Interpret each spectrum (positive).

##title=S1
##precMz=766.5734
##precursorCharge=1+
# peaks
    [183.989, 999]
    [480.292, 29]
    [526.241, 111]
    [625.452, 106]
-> The ion is C44H81NO7P+. A better scan would help confirm this. Retention 19.9 min.

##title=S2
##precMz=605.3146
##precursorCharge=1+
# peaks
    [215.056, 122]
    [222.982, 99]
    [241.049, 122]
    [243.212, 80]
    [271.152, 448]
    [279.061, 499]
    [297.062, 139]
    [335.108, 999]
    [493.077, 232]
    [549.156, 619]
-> The ion is C33H51O6P2+. A better scan would help confirm this. Much of the strong signal is not assigned to this ion. Retention 20.1 min.

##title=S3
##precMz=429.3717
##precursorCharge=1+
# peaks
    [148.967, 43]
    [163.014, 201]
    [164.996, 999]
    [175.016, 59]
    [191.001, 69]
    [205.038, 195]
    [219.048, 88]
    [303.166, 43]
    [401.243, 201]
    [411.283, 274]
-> The ion is C29H49O2+. A better scan would help confirm this. Much of the strong signal is not assigned to this ion. Retention 20.2 min.

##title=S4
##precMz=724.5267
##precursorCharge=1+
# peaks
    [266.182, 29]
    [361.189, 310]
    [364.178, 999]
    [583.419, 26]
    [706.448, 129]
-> Best ion formula, uncertain: C41H75NO7P+. A better scan would help confirm this. Retention 20.3 min.

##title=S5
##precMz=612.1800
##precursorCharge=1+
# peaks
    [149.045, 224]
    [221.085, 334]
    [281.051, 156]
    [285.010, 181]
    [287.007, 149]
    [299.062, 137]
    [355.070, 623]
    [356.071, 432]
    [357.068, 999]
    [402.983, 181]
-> Fragments with one fitting formula: 149.045 C5H9O5+. Retention 20.3 min.

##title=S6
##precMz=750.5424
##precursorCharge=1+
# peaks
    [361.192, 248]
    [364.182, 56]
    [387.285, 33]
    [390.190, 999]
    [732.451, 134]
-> Best ion formula, uncertain: C43H77NO7P+. A better scan would help confirm this. Retention 20.5 min.

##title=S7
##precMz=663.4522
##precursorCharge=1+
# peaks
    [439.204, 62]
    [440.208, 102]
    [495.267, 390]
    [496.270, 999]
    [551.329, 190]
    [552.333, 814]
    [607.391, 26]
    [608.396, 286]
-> [M+H]+ of C42H63O4P, probably Tris(2,4-di-tert-butylphenyl)phosphate, CC(C)(C)c1ccc(OP(=O)(Oc2ccc(C(C)(C)C)cc2C(C)(C)C)Oc2ccc(C(C)(C)C)cc2C(C)(C)C)c(C(C)(C)C)c1. Retention 21.2 min.

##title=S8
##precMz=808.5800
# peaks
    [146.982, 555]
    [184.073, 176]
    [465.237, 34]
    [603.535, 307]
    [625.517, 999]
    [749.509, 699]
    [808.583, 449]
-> Best ion formula, uncertain: C44H84NNaO8P+. Likely class: Glycerophospholipids. Estimated probability 0.64. Retention 21.3 min.
Assigned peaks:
  146.982 C2H5NaO4P+
  603.535 C39H71O4+
  749.509 C41H75NaO8P+
  808.583 C44H84NNaO8P+ (precursor)

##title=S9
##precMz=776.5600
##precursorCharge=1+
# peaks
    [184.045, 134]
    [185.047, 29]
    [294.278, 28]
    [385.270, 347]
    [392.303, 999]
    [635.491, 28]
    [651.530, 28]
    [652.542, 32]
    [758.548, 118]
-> Best ion formula, uncertain: C45H79NO7P+. Retention 21.5 min.

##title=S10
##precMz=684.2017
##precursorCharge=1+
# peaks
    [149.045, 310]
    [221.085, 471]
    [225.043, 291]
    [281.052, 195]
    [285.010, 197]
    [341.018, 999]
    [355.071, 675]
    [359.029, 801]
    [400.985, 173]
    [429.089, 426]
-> Fragments with one fitting formula: 149.045 C5H9O5+. Retention 21.6 min.

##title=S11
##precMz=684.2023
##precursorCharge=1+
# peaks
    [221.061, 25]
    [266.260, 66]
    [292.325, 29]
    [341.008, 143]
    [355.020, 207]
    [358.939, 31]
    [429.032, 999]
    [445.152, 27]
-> Likely siloxane background ion. A better scan would help confirm this. Estimated probability 0.93. Retention 21.8 min.

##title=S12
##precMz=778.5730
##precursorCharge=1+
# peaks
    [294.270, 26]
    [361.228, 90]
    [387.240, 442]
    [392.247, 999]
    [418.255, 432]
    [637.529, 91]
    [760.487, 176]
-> The ion is C45H81NO7P+. Likely class: Glycerophospholipids. A better scan would help confirm this. Estimated probability 0.97. Retention 21.9 min.
Assigned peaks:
  387.240 C23H33NO4+•
  392.247 C23H37O3P+•

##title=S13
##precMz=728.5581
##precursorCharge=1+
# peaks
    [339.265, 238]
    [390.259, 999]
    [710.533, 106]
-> Best ion formula, uncertain: C41H79NO7P+. A better scan would help confirm this. Retention 21.9 min.

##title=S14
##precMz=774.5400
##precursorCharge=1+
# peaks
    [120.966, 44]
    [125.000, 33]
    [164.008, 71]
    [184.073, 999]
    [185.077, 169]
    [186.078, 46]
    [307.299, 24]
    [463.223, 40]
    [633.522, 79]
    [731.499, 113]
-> Best ion formula, uncertain: C45H77NO7P+. A better scan would help confirm this. Estimated probability 0.62. Retention 22.0 min.
Assigned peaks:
  184.073 C5H15NO4P+
  731.499 C43H72O7P+

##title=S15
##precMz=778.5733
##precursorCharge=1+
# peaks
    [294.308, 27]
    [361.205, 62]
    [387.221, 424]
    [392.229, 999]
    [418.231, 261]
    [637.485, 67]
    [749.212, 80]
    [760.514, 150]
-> The ion is C45H81NO7P+. A better scan would help confirm this. Retention 22.1 min.

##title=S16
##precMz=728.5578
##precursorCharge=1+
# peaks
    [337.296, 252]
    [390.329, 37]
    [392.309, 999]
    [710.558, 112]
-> Best ion formula, uncertain: C41H79NO7P+. A better scan would help confirm this. Estimated probability 0.80. Retention 22.1 min.

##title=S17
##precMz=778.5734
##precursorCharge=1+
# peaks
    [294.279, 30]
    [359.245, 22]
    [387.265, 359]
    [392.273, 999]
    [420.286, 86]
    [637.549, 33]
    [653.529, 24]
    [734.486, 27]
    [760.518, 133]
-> Best ion formula, uncertain: C45H81NO7P+. Retention 22.4 min.

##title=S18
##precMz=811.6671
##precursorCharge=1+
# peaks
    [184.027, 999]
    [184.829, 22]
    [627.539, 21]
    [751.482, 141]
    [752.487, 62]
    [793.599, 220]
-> Best ion formula, uncertain: C47H92N2O6P+. A better scan would help confirm this. Retention 22.5 min.

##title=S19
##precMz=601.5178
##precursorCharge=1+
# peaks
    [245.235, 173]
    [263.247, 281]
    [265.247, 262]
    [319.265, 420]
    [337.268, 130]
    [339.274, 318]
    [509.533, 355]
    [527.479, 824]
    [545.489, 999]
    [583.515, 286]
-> Best ion formula, uncertain: C39H69O4+. A better scan would help confirm this. Retention 22.5 min.

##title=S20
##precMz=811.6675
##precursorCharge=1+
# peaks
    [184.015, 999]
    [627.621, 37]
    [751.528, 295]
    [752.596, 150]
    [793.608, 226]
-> Likely the lipid SM 42:3;O2 (C47H91N2O6P, [M+H]+). A better scan would help confirm this. Estimated probability 0.75. Retention 22.6 min.
Assigned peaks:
  752.596 C44H83NO6P+

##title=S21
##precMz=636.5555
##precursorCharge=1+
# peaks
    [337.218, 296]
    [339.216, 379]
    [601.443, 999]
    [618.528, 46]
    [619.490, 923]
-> Best ion formula, uncertain: C39H74NO5+. Much of the strong signal is not assigned to this ion. Retention 22.6 min.

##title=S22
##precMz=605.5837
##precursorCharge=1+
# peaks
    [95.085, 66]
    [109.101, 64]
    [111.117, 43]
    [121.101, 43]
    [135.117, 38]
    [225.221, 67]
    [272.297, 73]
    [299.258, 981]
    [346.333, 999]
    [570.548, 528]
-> Likely inorganic or metal-containing ion. A better scan would help confirm this. Estimated probability 0.78. Retention 22.7 min.

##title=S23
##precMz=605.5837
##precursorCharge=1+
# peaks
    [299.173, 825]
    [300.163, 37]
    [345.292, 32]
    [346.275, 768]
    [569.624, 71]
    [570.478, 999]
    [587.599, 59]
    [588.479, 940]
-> Likely inorganic or metal-containing ion. A better scan would help confirm this. Estimated probability 0.78. Retention 22.7 min.

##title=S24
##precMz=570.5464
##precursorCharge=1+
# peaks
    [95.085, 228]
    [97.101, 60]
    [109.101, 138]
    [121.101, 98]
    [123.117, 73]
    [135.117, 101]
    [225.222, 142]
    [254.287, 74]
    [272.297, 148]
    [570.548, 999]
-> Fragments with one fitting formula: 135.117 C10H15+, 123.117 C9H15+, 121.101 C9H13+, 109.101 C8H13+, 97.101 C7H13+, 95.085 C7H11+. Retention 22.7 min.

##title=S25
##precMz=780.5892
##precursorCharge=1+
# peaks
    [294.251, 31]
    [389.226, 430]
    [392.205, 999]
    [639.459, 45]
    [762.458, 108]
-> The ion is C45H83NO7P+. A better scan would help confirm this. Retention 22.7 min.

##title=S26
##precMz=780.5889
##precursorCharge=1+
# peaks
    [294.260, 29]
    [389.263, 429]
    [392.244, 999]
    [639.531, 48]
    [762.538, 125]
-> The ion is C45H83NO7P+. A better scan would help confirm this. Retention 22.9 min.

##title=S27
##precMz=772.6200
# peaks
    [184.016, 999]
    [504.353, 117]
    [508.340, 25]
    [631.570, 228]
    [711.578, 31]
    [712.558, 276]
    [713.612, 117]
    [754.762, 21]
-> Ion C44H87NO7P+, likely [M+H]+ of C44H86NO7P; structure open. Likely class: Glycerophospholipids. A better scan would help confirm this. Estimated probability 0.79. Retention 22.9 min.
Assigned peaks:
  184.016 C7H7NO3P+

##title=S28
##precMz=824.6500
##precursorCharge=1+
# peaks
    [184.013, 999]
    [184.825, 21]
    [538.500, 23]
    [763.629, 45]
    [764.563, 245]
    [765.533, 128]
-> Best ion formula, uncertain: C48H91NO7P+. A better scan would help confirm this. Estimated probability 0.79. Retention 23.0 min.

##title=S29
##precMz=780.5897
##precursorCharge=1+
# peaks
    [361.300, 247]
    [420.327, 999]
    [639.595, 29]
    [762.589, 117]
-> Best ion formula, uncertain: C45H83NO7P+. Estimated probability 0.88. Retention 23.0 min.
Assigned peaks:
  420.327 C29H42NO+

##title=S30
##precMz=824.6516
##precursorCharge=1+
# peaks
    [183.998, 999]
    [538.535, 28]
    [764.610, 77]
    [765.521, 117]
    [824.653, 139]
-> Best ion formula, uncertain: C48H91NO7P+. A better scan would help confirm this. Much of the strong signal is not assigned to this ion. Retention 23.1 min.

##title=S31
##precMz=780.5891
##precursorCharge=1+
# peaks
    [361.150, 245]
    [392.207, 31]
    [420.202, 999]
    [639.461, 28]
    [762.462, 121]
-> Best ion formula, uncertain: C45H83NO7P+. Retention 23.2 min.

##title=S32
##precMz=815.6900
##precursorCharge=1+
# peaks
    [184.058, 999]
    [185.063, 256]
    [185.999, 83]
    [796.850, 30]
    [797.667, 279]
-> Best ion formula, uncertain: C47H94N2O6P+. What was isolated is the M+2 isotope of that ion. Retention 23.5 min.

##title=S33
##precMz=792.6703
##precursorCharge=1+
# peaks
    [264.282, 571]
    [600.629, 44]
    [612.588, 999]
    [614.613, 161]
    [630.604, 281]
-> The ion is C48H90NO7+. A better scan would help confirm this. Retention 23.5 min.

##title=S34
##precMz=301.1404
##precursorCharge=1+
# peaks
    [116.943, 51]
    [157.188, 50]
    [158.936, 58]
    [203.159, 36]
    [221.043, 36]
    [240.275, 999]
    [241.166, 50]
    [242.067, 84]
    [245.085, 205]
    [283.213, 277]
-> The ion is C16H22NaO4+. Another ion of the same compound would help confirm this. Much of the strong signal is not assigned to this ion. Retention 23.7 min.

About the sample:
Sample origin: Homo sapiens
Mass spectrometer: LTQ Velos ETD
This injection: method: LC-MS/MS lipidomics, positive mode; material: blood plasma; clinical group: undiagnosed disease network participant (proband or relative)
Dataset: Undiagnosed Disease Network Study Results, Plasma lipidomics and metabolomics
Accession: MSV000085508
